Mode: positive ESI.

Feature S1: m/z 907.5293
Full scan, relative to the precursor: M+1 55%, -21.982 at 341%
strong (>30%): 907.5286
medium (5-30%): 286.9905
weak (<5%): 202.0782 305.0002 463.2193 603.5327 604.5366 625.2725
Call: The ion is C47H81NaO13P+. A better scan would help confirm this. Eluted at 403 s. CE 23.

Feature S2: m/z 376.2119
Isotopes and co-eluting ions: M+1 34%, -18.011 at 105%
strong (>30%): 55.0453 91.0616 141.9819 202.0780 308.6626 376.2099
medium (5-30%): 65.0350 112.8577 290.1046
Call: Tentative composition C21H30NO5+. Another ion of the same compound would help confirm this. Eluted at 400 s. CE 23.

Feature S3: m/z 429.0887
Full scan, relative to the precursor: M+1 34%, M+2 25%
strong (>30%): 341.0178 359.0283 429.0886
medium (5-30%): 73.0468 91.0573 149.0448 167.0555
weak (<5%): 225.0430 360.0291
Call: Reads as siloxane background ion. Eluted at 401 s. CE 23.

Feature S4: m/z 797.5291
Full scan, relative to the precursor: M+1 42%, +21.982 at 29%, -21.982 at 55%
strong (>30%): 459.2484 [C21H41NaO7P+] 797.5302 [precursor]
medium (5-30%): 184.0734 [C9H12O4+•] 339.2901 [C21H39O3+]
weak (<5%): 202.0776 441.2389 460.2491 712.5450 738.4783 779.5204
Call: Tentative composition C42H79NaO10P+. Likely class: Glycerophospholipids. Eluted at 398 s. CE 23.

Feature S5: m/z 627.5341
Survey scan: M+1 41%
strong (>30%): 341.3050 [C21H41O3+] 627.5342 [precursor]
medium (5-30%): 203.1795 [C15H23+]
weak (<5%): 81.0697 [C6H9+] 95.0855 [C7H11+] 97.1011 [C7H13+] 119.0854 [C9H11+] 203.0813 269.2262 [C20H29+] 339.2905
Call: Tentative composition C41H71O4+. Eluted at 412 s. CE 23.

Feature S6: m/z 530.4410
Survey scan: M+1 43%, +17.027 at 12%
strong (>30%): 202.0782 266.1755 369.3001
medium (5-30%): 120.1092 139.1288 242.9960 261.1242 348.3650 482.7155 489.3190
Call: Tentative composition C30H60NO6+. A better scan would help confirm this. Eluted at 399 s. CE 23.

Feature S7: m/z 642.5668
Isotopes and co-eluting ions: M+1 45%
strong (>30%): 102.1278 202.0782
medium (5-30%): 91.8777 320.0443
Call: Tentative composition C38H76NO6+. A better scan would help confirm this. Eluted at 399 s. CE 23.

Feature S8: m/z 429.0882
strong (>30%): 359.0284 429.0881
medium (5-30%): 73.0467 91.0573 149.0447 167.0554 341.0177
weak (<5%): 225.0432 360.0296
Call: Reads as siloxane background ion. Eluted at 412 s. CE 23.

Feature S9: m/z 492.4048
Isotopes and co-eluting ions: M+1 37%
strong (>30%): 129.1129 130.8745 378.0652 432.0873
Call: Tentative composition C30H54NO4+. A better scan would help confirm this. Some main peaks are unassigned, so the spectrum may be mixed. Eluted at 404 s. CE 23.

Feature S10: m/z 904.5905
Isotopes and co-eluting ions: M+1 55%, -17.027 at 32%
strong (>30%): 629.5483 [C41H73O4+]
medium (5-30%): 104.1071 184.0738 [C5H15NO4P+] 192.8561 286.9896 299.0627 355.0710 399.2173 [C24H31O5+] 429.0890 666.4821
Call: Probably PI 38:4, C47H83O13P, as [M+NH4]+. A better scan would help confirm this. Eluted at 411 s. CE 23.

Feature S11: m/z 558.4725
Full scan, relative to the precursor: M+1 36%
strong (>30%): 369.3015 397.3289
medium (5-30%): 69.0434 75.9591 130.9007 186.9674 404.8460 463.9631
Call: Tentative composition C32H64NO6+. Eluted at 410 s. CE 23.

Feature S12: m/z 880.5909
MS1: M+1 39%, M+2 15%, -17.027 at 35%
strong (>30%): 184.0740 [C5H15NO4P+] 202.0784 603.5338 [C39H71O4+] 726.5039 793.4706
medium (5-30%): 104.1071 253.0419 286.9923 302.1380 [C17H20NO4+] 303.1402
Call: Tentative composition C45H87NO13P+. Eluted at 400 s. CE 23.

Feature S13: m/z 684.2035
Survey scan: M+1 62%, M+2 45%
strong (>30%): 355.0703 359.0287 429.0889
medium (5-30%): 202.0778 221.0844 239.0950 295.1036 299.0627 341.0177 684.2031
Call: Reads as siloxane background ion. Eluted at 402 s. CE 23.

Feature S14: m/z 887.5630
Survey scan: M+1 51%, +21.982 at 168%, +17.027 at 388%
strong (>30%): 341.3049 [C21H41O3+] 627.5339 [C41H71O4+]
medium (5-30%): 269.2260 [C20H29+] 283.0194 725.5561 [C42H77O9+] 802.5363 887.5546 [precursor]
weak (<5%): 341.3294 343.2621 666.4816
Call: A weak lead: PI 38:4, C47H83O13P, [M+H]+. Eluted at 412 s. CE 23.

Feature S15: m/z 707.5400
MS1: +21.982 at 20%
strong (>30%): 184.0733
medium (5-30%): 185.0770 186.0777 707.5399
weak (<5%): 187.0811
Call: Probably PC 30:0, C38H76NO8P, as [M+H]+. The selected precursor is its M+1 isotope peak. Eluted at 409 s. CE 23.

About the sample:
Species: Homo sapiens
MS platform: Thermo Orbitrap Exploris 240
Study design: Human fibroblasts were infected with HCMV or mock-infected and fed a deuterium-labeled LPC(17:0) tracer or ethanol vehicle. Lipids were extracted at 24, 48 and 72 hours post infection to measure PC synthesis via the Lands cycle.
Time: 24 hours post infection
Material: cultured fibroblast cells
Treatment: HCMV infection (TB40/E-GFP)
Strain: HFF-hTERT fibroblasts
Project: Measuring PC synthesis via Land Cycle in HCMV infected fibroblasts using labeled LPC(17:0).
